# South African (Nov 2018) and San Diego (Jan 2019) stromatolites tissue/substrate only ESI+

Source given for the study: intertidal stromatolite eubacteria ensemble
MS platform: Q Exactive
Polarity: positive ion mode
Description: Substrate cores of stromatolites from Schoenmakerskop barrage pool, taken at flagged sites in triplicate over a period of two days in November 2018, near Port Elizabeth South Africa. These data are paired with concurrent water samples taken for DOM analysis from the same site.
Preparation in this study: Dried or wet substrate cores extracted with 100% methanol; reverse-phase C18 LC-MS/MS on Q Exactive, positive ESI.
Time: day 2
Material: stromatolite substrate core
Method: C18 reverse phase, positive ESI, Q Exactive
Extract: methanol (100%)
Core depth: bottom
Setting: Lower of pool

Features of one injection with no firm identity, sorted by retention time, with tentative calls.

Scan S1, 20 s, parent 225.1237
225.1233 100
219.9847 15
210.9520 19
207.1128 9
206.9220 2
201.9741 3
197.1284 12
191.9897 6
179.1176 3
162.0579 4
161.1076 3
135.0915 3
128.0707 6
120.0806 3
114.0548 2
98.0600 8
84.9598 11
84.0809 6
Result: Ion formula C11H17N2O3+; adduct and structure open. This scan alone may not settle the call.

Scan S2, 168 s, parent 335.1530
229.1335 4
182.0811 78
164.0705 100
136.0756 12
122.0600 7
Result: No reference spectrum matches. No confident formula. Low-mass fragments fit 136.0756 C8H10NO+, 122.0600 C7H8NO+.

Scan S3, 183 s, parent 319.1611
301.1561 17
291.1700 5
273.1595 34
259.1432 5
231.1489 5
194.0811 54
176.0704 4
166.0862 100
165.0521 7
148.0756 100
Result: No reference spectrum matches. Tentative formulas, best first: C12H23N4O6+, score 0.57. Top candidate: [M+H]+ of C12H22N4O6. Assuming C12H23N4O6+: fragment formulas: 194.0811 C10H12NO3+, 176.0704 C10H10NO2+, 166.0862 C9H12NO2+, 148.0756 C9H10NO+.

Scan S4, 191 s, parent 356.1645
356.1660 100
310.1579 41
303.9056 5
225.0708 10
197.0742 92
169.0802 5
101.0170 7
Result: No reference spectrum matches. Tentative formulas, best first: C16H26N3O4S+, score 0.18. Losses from the precursor: CH2O2 to 310.1579.

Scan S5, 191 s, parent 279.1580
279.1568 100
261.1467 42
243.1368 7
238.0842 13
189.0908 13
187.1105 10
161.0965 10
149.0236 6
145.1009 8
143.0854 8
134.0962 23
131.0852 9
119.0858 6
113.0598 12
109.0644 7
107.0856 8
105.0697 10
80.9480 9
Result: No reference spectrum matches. Tentative formulas, best first: C10H24N4O3P+, score 0.57. Top candidate: [M+H]+ of C10H23N4O3P. Assuming C10H24N4O3P+: assigned ions: 134.0962 C9H12N+, 107.0856 C8H11+, 105.0697 C8H9+. Losses from the precursor: H2O to 261.1467, 2 H2O to 243.1368.

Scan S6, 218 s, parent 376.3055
358.2060 24
348.0647 19
295.2264 62 C18H31O3+ (C2H11NO2 lost)
277.2154 100 C18H29O2+ (C2H13NO3 lost)
183.1129 63
166.0861 19 C9H12NO2+
149.1320 26 C11H17+
131.0849 20 C10H11+
120.0804 20
116.9886 19
115.0505 42
Result: Best ion formula, uncertain: C20H42NO5+. Estimated probability 0.68.

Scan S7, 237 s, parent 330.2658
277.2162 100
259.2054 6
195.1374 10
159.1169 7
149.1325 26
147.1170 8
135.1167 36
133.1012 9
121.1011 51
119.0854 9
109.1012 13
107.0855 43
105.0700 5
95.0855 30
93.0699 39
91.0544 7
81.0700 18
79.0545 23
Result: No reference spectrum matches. No confident formula. Low-mass fragments fit 119.0854 C9H11+, 109.1012 C8H13+, 107.0855 C8H11+, 105.0700 C8H9+, 95.0855 C7H11+, 93.0699 C7H9+, 91.0544 C7H7+, 81.0700 C6H9+, 79.0545 C6H7+.

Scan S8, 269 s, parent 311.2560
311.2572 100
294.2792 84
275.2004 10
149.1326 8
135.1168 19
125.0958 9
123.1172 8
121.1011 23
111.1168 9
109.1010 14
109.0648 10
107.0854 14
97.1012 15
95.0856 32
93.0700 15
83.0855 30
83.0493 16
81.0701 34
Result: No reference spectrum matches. No confident formula. Low-mass fragments fit 125.0958 C8H13O+, 111.1168 C8H15+, 109.1010 C8H13+, 109.0648 C7H9O+, 107.0854 C8H11+, 97.1012 C7H13+, 95.0856 C7H11+, 93.0700 C7H9+, 83.0855 C6H11+, 83.0493 C5H7O+, 81.0701 C6H9+.

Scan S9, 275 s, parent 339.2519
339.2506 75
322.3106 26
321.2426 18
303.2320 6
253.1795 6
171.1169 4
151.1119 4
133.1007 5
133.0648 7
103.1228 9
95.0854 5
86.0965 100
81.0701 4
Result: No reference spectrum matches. No confident formula. Low-mass fragments fit 103.1228 C5H15N2+, 86.0965 C5H12N+.

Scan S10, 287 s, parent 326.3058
308.2948 100 C20H38NO+ (H2O lost)
290.2830 12
278.2845 11 C19H36N+ (CH4O2 lost)
147.1164 6 C11H15+
135.1166 5 C10H15+
133.1013 7 C10H13+
123.1164 5 C9H15+
121.1010 5
109.1011 15 C8H13+
105.0698 10 C8H9+
97.1013 9 C7H13+
95.0854 22 C7H11+
93.0698 12 C7H9+
91.0543 7 C7H7+
86.0601 53 C4H8NO+
83.0856 11 C6H11+
81.0701 14 C6H9+
79.0544 9 C6H7+
Result: A weak lead: SPB 20:2;O2, C20H39NO2, [M+H]+. Estimated probability 0.76.

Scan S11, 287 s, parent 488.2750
488.2739 19 C22H44NNaO7P+ (precursor)
470.3468 51
445.2322 100 C20H39NaO7P+ (C2H5N lost)
427.2218 21 C20H37NaO6P+ (C2H7NO lost)
426.3584 7
357.2775 6
325.2737 28 C20H37O3+
319.8113 5
252.1441 98
195.0029 8 C3H9NaO6P+
176.9928 6 C3H7NaO5P+
167.7993 6
160.0972 6 C7H14NO3+
145.9987 6
120.9659 7
118.0859 35 C5H12NO2+
100.0756 8 C5H10NO+
83.0858 6 C6H11+
Result: Probably LPE 17:1, C22H44NO7P, as [M+Na]+. Estimated probability 0.81.

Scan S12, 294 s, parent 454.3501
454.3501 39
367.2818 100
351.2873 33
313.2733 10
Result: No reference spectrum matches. Tentative formulas, best first: C24H49NNaO5+, score 0.09.

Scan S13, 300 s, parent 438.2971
438.2982 25 C21H45NO6P+ (precursor)
420.2871 23 C21H43NO5P+ (H2O lost)
364.2609 6 C18H39NO4P+ (C3H6O2 lost)
284.2949 44 C18H38NO+
266.2842 100 C18H36N+
156.0325 43
155.0107 8 C3H8O5P+
138.0220 16
84.0808 8 C5H10N+
Result: Probably LPE O-16:1, C21H44NO6P, as [M+H]+. Estimated probability 0.89.

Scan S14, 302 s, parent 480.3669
480.3660 36 C26H51NNaO5+ (precursor)
393.2976 100 C22H42NaO4+ (C4H9NO lost)
377.3029 30 C22H42NaO3+
339.2895 19 C21H39O3+
Result: Best ion formula, uncertain: C26H51NNaO5+. This scan alone may not settle the call. Estimated probability 0.68.

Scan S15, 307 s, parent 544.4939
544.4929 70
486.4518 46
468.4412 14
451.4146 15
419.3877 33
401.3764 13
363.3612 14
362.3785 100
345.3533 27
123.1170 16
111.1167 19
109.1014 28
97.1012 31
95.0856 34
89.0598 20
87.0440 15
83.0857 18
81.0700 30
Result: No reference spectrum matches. Tentative formulas, best first: C32H66NO5+, score 0.30. Low-mass fragments fit 123.1170 C9H15+, 111.1167 C8H15+, 109.1014 C8H13+, 97.1012 C7H13+, 95.0856 C7H11+, 89.0598 C4H9O2+, 87.0440 C4H7O2+, 83.0857 C6H11+, 81.0700 C6H9+.

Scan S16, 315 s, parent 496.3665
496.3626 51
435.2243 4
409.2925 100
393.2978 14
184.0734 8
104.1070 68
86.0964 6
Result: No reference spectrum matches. No confident formula. Low-mass fragments fit 104.1070 C5H14NO+, 86.0964 C5H12N+.

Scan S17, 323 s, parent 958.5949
395.3885 100 C26H51O2+
377.3791 17 C26H49O+
359.3682 14 C26H47+
355.3569 32 C23H47O2+
337.3467 20 C23H45O+
319.3366 16 C23H43+
229.0711 10 C10H13O6+
211.0600 30 C10H11O5+
137.1328 10 C10H17+
123.1168 15 C9H15+
115.0392 23 C5H7O3+
111.1169 24 C8H15+
109.1012 30 C8H13+
97.1012 36 C7H13+
97.0285 69 C5H5O2+
95.0855 38 C7H11+
83.0857 26 C6H11+
81.0701 27 C6H9+
Result: Best ion formula, uncertain: C46H88NO19+. Estimated probability 0.57.

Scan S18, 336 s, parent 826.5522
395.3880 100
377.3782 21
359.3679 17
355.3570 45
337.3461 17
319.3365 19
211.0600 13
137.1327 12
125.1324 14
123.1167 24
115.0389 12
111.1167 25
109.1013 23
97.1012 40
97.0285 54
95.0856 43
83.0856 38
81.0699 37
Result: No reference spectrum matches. No confident formula. Low-mass fragments fit 137.1327 C10H17+, 125.1324 C9H17+, 123.1167 C9H15+, 115.0389 C5H7O3+, 111.1167 C8H15+, 109.1013 C8H13+, 97.1012 C7H13+, 97.0285 C5H5O2+, 95.0856 C7H11+, 83.0856 C6H11+, 81.0699 C6H9+.

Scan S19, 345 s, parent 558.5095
558.5093 47 C33H68NO5+ (precursor)
500.4673 58 C30H62NO4+ (C3H6O lost)
483.4417 6 C30H59O4+ (C3H9NO lost)
482.4570 39 C30H60NO3+ (C3H8O2 lost)
380.3880 9 C25H50NO+
363.3615 11
362.3780 100
345.3520 7
133.0858 6
121.0858 16
109.1011 12 C8H13+
103.0752 7 C5H11O2+
101.0595 10 C5H9O2+
97.1011 9 C7H13+
95.0854 15 C7H11+
89.0598 5
83.0855 8 C6H11+
81.0699 13 C6H9+
Result: Best ion formula, uncertain: C33H68NO5+. Estimated probability 0.58.

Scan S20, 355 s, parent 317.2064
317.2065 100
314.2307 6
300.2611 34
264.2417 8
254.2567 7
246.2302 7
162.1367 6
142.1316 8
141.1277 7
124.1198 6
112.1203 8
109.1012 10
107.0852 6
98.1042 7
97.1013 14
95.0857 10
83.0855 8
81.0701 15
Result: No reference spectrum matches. No confident formula. Low-mass fragments fit 141.1277 C9H17O+, 109.1012 C8H13+, 107.0852 C8H11+, 97.1013 C7H13+, 95.0857 C7H11+, 83.0855 C6H11+, 81.0701 C6H9+.

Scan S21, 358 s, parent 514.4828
514.4842 7 C31H64NO4+ (precursor)
496.3984 11
456.4410 100 C28H58NO3+ (C3H6O lost)
350.3782 17 C24H48N+
236.1493 28
Result: Best ion formula, uncertain: C31H64NO4+. Estimated probability 0.81.

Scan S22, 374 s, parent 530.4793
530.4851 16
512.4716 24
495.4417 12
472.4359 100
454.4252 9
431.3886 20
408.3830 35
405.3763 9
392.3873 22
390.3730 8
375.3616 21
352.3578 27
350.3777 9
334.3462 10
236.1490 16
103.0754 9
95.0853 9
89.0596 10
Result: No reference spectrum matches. Tentative formulas, best first: C31H64NO5+, score 0.67. Top candidate: [M+H]+ of C31H63NO5. Assuming C31H64NO5+: peaks explained: 495.4417 C31H59O4+, 472.4359 C28H58NO4+, 454.4252 C28H56NO3+, 431.3886 C29H51O2+, 352.3578 C23H46NO+, 350.3777 C24H48N+, 236.1490 C10H22NO5+, 103.0754 C5H11O2+, 95.0853 C7H11+. Losses from the precursor: H2O + NH3 to 495.4417.

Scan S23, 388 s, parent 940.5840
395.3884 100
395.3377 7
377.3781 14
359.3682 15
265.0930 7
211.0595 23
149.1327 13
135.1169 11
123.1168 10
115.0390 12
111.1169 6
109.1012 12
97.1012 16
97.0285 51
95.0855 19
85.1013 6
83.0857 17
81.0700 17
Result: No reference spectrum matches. No confident formula. Low-mass fragments fit 149.1327 C11H17+, 135.1169 C10H15+, 123.1168 C9H15+, 115.0390 C5H7O3+, 111.1169 C8H15+, 109.1012 C8H13+, 97.1012 C7H13+, 97.0285 C5H5O2+, 95.0855 C7H11+, 85.1013 C6H13+, 83.0857 C6H11+, 81.0700 C6H9+.

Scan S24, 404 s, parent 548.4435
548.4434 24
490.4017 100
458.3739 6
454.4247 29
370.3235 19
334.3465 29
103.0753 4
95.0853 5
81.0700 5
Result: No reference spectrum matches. Tentative formulas, best first: C30H63NO5P+, score 0.74. Top candidate: [M+H]+ of C30H62NO5P. Assuming C30H63NO5P+: fragments: 490.4017 C27H57NO4P+, 458.3739 C26H53NO3P+, 334.3465 C23H44N+, 103.0753 C5H11O2+, 95.0853 C7H11+, 81.0700 C6H9+.

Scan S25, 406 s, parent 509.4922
473.4698 18 C33H61O+ (2 H2O lost)
373.2137 10
179.1806 9
158.1716 7
151.1479 10 C11H19+
137.1326 13 C10H17+
135.1166 16 C10H15+
123.1169 22 C9H15+
121.1012 29
111.1168 24 C8H15+
109.1010 56 C8H13+
107.0853 7 C8H11+
97.1010 37 C7H13+
95.0854 100 C7H11+
93.0701 9 C7H9+
83.0858 31 C6H11+
81.0700 95 C6H9+
79.0544 10 C6H7+
Result: Best ion formula, uncertain: C33H65O3+. Estimated probability 0.61.
